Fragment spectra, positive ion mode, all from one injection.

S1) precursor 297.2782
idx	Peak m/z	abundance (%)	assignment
1	83.0845	50	C6H11+
2	93.0692	70	C7H9+
3	95.0847	54	C7H11+
4	97.0636	52	C6H9O+
5	107.0841	84	C8H11+
6	109.0998	43	C8H13+
7	111.0797	40	C7H11O+
8	121.1003	100	C9H13+
9	135.1160	94	C10H15+
10	149.1317	58	C11H17+
Assignment: Ion C19H37O2+, likely [M+H]+ of C19H36O2; structure open. Confidence 0.83. Retention time: 494 s.

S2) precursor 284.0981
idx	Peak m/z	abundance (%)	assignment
1	103.0544	4
2	116.0697	4
3	120.0806	15	C8H10N+
4	135.0288	11
5	152.0557	100	C5H6N5O+
6	153.0432	6
7	153.0570	8
8	175.1172	2
Assignment: Ion C10H14N5O5+, likely [M+H]+ of C10H13N5O5; structure open. Class: Purine nucleosides. This scan alone may not settle the call. Confidence 0.93. Retention time: 35 s.
Structure candidates for C10H13N5O5 [M+H]+, most likely first: Guanosine, Nc1nc2c(ncn2C2OC(CO)C(O)C2O)c(=O)[nH]1, p=39% | not listed, p=61%

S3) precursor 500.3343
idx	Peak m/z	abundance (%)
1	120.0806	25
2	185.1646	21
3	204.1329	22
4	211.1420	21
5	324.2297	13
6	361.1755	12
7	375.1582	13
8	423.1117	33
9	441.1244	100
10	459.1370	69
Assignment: Fragments with one fitting formula: 120.0806 C8H10N+. Retention time: 262 s.

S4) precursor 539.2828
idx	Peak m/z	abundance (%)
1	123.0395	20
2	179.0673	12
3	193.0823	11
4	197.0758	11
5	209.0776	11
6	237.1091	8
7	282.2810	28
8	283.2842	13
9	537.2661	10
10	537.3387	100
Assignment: Tentative composition C26H44NaO10+. This spectrum alone may not be enough to confirm it. Some main peaks are unassigned, so the spectrum may be mixed. Retention time: 615 s.

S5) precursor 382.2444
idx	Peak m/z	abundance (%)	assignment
1	110.0708	100	C5H8N3+
2	129.1013	16	C6H13N2O+
3	178.1329	51	C10H16N3+
4	187.0652	18
5	205.0739	35	C14H9N2+
6	223.0851	25
7	223.1537	47	C11H19N4O+
8	233.0676	44
9	251.0809	18
10	251.1489	16	C12H19N4O2+
Assignment: Ion C18H32N5O4+, likely [M+H]+ of C18H31N5O4; structure open. Class: Polypeptides. Confidence 0.99. Retention time: 163 s.
Structure candidates for C18H31N5O4 [M+H]+, most likely first: CCC(C)C(NC(=O)C(NC(=O)C(N)Cc1cnc[nH]1)C(C)CC)C(=O)O, p=10% | CCC(C)C(NC(=O)C(N)Cc1cnc[nH]1)C(=O)NC(CC(C)C)C(=O)O, p=5% | CC(C)CC(NC(=O)C(CC(C)C)NC(=O)C(N)Cc1cnc[nH]1)C(=O)O, p=4% | not listed, p=81%

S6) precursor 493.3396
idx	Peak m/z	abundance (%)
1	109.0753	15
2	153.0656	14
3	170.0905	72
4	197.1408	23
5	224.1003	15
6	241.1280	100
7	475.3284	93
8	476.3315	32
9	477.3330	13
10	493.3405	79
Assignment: Candidate ion formulas, none certain: C26H45N4O5+ (score 0.17, explains 88%); C29H46N2NaO3+ (score 0.13, explains 84%). Mass differences fit H2O to 475.3284. Fragments with one fitting formula: 109.0753 C6H9N2+. Retention time: 280 s.

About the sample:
Organism or sample type: Acinonyx jubatus
Instrument: maXis
Preparation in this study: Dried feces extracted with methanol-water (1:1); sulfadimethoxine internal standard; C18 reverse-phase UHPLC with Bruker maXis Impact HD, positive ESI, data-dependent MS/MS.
This injection: health: healthy; method: C18 positive ESI maXis; treatment: diet change to new meat diet; time: DAY 22; material: feces
Title: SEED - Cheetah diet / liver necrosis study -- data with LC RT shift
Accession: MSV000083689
